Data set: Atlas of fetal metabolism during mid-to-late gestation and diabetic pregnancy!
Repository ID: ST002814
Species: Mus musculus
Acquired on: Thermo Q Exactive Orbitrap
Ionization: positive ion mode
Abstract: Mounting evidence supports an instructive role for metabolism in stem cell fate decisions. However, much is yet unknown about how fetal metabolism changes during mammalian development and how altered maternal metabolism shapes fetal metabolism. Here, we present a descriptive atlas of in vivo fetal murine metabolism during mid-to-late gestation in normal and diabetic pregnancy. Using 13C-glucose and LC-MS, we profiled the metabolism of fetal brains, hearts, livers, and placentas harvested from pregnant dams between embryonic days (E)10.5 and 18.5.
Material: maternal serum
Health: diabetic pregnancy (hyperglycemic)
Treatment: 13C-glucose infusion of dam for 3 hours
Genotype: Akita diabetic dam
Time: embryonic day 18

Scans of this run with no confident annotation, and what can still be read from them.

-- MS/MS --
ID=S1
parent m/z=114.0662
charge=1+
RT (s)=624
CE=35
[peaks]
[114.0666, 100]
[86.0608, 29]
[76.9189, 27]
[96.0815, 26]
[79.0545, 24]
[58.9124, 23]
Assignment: Composition C4H8N3O+; not identified further. This scan alone may not settle the call. The spectrum may be mixed.

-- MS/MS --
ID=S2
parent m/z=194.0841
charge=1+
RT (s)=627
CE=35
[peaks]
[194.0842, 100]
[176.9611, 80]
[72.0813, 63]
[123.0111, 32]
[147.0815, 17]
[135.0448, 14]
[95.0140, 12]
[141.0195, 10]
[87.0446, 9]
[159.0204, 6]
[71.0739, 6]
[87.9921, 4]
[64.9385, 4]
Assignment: Composition C7H16NO3S+; not identified further. Another ion of the same compound would help confirm this. The spectrum may be mixed.

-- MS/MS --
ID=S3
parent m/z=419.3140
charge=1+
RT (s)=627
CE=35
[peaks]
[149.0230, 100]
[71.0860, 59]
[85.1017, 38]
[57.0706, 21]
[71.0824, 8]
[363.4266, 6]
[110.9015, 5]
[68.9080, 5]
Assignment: Ion C26H43O4+, likely [M+H]+ of C26H42O4; structure open.
Assigned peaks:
  57.0706: C4H9+
  71.0860: C5H11+
  85.1017: C6H13+
  149.0230: C8H5O3+
Ranked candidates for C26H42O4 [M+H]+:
  30% Diisononyl phthalate, CC(C)CCCCCCOC(=O)c1ccccc1C(=O)OCCCCCCC(C)C
  5% Bis(3,5,5-trimethylhexyl) phthalate, CC(CCOC(=O)c1ccccc1C(=O)OCCC(C)CC(C)(C)C)CC(C)(C)C
  3% bis(2,4-dimethylheptyl) benzene-1,2-dicarboxylate, CCCC(C)CC(C)COC(=O)c1ccccc1C(=O)OCC(C)CC(C)CCC
  62% none of these

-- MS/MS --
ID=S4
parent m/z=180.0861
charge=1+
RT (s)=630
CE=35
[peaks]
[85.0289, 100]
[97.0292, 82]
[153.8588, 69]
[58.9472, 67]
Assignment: Tentative composition C6H14NO5+.
Assigned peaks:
  85.0289: C4H5O2+
  97.0292: C5H5O2+

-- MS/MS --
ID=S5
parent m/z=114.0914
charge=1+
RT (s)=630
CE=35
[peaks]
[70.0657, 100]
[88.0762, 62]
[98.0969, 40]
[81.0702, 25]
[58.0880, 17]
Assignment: Ion C6H12NO+, likely [M+H]+ of C6H11NO; structure open.
Assigned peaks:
  70.0657: C4H8N+
  88.0762: C4H10NO+
Ranked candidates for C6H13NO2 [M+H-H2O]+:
  10% 4-(2-Hydroxyethyl)morpholine, OCCN1CCOCC1
  90% none of these

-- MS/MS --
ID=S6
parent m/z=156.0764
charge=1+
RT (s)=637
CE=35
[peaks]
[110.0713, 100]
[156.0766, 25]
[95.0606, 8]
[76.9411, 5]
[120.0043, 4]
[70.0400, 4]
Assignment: Ion C6H10N3O2+, likely [M+H]+ of C6H9N3O2; structure open.
Assigned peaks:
  95.0606: C5H7N2+
  110.0713: C5H8N3+
  156.0766: C6H10N3O2+ precursor
Ranked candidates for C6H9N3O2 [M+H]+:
  44% histidine, NC(Cc1c[nH]cn1)C(=O)O
  56% none of these

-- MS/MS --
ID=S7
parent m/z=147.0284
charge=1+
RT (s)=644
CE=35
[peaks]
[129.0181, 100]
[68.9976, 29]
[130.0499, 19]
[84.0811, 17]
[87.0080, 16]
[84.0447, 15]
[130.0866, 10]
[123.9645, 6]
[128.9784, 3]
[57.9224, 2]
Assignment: Precursor loses H2O to 129.0181, C2H4O2 to 87.0080. Fragments with one fitting formula: 87.0080 C3H3O3+, 84.0447 C4H6NO+. No formula scored well. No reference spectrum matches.

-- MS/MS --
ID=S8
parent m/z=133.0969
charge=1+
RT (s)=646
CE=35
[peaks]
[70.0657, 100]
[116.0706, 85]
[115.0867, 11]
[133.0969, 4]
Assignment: Likely Ornithine, NCCCC(N)C(=O)O (C5H12N2O2, [M+H]+).
Assigned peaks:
  70.0657: C4H8N+
  115.0867: C5H11N2O+
  116.0706: C5H10NO2+
  133.0969: C5H13N2O2+ precursor
Ranked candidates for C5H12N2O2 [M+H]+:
  83% Ornithine, NCCCC(N)C(=O)O
  17% none of these

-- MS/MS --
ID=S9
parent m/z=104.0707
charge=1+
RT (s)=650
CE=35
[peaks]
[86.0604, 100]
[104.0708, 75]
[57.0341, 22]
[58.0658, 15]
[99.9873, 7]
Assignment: Tentatively 3-aminoisobutanoic acid, CC(CN)C(=O)O (C4H9NO2, [M+H]+).
Assigned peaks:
  57.0341: C3H5O+
  58.0658: C3H8N+
  86.0604: C4H8NO+
  104.0708: C4H10NO2+ precursor
Ranked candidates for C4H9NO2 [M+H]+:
  62% 3-aminoisobutanoic acid, CC(CN)C(=O)O
  38% none of these

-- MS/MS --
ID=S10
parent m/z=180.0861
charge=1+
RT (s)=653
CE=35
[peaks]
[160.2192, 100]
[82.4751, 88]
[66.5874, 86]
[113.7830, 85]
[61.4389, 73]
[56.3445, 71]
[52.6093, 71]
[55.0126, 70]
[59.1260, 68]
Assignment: Tentative composition C6H14NO5+. This scan alone may not settle the call. Some main peaks are unassigned, so the spectrum may be mixed.

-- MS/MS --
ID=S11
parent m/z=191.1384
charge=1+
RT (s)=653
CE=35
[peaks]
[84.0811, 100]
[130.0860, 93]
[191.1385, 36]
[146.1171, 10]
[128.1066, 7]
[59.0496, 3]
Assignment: Likely 2-amino-6-(2-hydroxyethylamino)hexanoic acid, NC(CCCCNCCO)C(=O)O (C8H18N2O3, [M+H]+). Likely class: Carboxylic acids and derivatives.
Assigned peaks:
  84.0811: C5H10N+
  128.1066: C7H14NO+
  130.0860: C6H12NO2+ (*CCCCC(N)C(=O)O)
  146.1171: C7H16NO2+
  191.1385: C8H19N2O3+ precursor
Ranked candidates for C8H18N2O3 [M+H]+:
  74% 2-amino-6-(2-hydroxyethylamino)hexanoic acid, NC(CCCCNCCO)C(=O)O
  26% none of these

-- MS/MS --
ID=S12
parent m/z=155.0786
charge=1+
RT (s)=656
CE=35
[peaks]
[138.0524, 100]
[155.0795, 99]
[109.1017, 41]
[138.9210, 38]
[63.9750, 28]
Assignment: Tentative composition C5H12N2NaO2+.

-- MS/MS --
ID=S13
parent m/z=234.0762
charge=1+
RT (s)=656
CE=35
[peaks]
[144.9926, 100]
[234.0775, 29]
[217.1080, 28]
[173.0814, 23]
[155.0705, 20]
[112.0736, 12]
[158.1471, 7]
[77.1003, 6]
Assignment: Tentatively C[N+](C)(CCO)CCCS(=O)(=O)[O-] (C7H17NO4S, [M+Na]+). Likely class: Organic sulfonic acids and derivatives.
Assigned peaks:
  112.0736: C4H11NNaO+
  144.9926: C3H6NaO3S+
  234.0775: C7H17NNaO4S+ precursor
Ranked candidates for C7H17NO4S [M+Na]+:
  59% C[N+](C)(CCO)CCCS(=O)(=O)[O-]
  41% none of these

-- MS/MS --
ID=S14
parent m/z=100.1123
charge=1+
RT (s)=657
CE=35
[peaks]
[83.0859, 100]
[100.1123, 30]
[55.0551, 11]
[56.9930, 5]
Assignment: Tentative composition C6H14N+.
Assigned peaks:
  55.0551: C4H7+
  83.0859: C6H11+
  100.1123: C6H14N+ precursor
Ranked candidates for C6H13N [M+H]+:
  30% 1,2-dimethylcyclobutan-1-amine, CC1CCC1(C)N
  9% Cyclohexylamine, NC1CCCCC1
  5% 2,3,4-trimethylazetidine, CC1NC(C)C1C
  56% none of these

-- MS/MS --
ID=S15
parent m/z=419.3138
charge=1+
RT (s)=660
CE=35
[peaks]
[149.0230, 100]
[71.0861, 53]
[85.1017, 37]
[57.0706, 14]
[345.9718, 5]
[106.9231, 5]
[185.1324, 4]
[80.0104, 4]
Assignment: Ranked ion formulas (unconfirmed): C26H43O4+ 0.87. If C26H43O4+: assigned ions: 185.1324 C14H17+, 149.0230 C8H5O3+, 85.1017 C6H13+, 71.0861 C5H11+, 57.0706 C4H9+. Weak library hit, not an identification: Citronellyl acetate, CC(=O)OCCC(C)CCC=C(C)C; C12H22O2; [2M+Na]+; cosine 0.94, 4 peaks.

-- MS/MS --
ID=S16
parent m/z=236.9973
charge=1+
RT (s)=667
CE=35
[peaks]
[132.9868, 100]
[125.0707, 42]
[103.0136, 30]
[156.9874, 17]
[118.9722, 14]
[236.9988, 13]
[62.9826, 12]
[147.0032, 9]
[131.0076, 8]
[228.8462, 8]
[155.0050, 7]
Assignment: Reads as inorganic or metal-containing ion.

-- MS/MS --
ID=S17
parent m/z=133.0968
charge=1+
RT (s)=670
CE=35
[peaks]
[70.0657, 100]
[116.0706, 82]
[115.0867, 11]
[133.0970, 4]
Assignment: Likely Ornithine, NCCCC(N)C(=O)O (C5H12N2O2, [M+H]+).
Assigned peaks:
  70.0657: C4H8N+
  115.0867: C5H11N2O+
  116.0706: C5H10NO2+
  133.0970: C5H13N2O2+ precursor
Ranked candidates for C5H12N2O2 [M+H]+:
  83% Ornithine, NCCCC(N)C(=O)O
  17% none of these

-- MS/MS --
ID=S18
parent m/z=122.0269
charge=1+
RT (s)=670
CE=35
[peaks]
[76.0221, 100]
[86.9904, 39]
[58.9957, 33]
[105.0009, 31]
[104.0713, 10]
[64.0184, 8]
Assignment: Tentatively Cysteine, NC(CS)C(=O)O (C3H7NO2S, [M+H]+).
Assigned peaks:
  58.9957: C2H3S+
  76.0221: C2H6NS+
  86.9904: C3H3OS+
  105.0009: C3H5O2S+
Ranked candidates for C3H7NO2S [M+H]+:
  57% Cysteine, NC(CS)C(=O)O
  43% none of these

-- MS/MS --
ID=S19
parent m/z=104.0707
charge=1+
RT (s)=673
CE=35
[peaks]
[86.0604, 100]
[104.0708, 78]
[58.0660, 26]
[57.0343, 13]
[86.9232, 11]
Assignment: Tentatively 3-aminoisobutanoic acid, CC(CN)C(=O)O (C4H9NO2, [M+H]+).
Assigned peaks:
  57.0343: C3H5O+
  58.0660: C3H8N+
  86.0604: C4H8NO+
  104.0708: C4H10NO2+ precursor
Ranked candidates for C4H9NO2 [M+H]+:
  62% 3-aminoisobutanoic acid, CC(CN)C(=O)O
  38% none of these

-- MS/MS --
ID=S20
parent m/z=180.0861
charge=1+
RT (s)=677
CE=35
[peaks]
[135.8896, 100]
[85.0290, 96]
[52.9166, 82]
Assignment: Tentative composition C6H14NO5+. This scan alone may not settle the call.

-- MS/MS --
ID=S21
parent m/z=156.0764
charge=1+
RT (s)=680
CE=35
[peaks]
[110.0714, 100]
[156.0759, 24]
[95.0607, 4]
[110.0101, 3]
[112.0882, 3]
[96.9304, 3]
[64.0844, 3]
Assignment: Ion C6H10N3O2+, likely [M+H]+ of C6H9N3O2; structure open. Likely class: Carboxylic acids and derivatives.
Assigned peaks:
  110.0714: C5H8N3+
  156.0759: C6H10N3O2+ precursor
Ranked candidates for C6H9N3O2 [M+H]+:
  33% histidine, NC(Cc1c[nH]cn1)C(=O)O
  67% none of these

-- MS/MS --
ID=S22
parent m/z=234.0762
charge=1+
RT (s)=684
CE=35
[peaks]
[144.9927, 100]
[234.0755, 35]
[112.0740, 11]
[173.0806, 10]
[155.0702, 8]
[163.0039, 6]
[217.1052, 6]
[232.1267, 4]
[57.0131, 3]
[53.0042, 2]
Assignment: Tentatively C[N+](C)(CCO)CCCS(=O)(=O)[O-] (C7H17NO4S, [M+Na]+).
Assigned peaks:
  112.0740: C4H11NNaO+
  144.9927: C3H6NaO3S+
  163.0039: C3H8NaO4S+
  234.0755: C7H17NNaO4S+ precursor
Ranked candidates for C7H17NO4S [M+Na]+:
  58% C[N+](C)(CCO)CCCS(=O)(=O)[O-]
  42% none of these

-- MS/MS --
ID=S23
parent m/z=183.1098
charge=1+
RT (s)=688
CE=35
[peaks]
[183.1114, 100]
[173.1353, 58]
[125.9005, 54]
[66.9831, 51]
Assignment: Tentative composition C7H16N2NaO2+. This scan alone may not settle the call. Some main peaks are unassigned, so the spectrum may be mixed.

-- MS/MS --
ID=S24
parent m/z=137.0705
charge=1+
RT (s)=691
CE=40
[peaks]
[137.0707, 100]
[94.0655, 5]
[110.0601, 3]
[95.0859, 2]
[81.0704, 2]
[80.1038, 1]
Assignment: Tentatively 1-Methylnicotinamide, C[n+]1cccc(C(N)=O)c1 (C7H9N2O, [M]+).
Assigned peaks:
  81.0704: C6H9+
  94.0655: C6H8N+
  110.0601: C6H8NO+
  137.0707: C7H9N2O+ precursor
Ranked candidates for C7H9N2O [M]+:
  59% 1-Methylnicotinamide, C[n+]1cccc(C(N)=O)c1
  41% none of these

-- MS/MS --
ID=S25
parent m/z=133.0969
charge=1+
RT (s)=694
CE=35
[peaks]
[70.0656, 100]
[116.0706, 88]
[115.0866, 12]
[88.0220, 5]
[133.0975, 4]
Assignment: Likely Ornithine, NCCCC(N)C(=O)O (C5H12N2O2, [M+H]+).
Assigned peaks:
  70.0656: C4H8N+
  115.0866: C5H11N2O+
  116.0706: C5H10NO2+
  133.0975: C5H13N2O2+ precursor
Ranked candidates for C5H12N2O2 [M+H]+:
  83% Ornithine, NCCCC(N)C(=O)O
  17% none of these
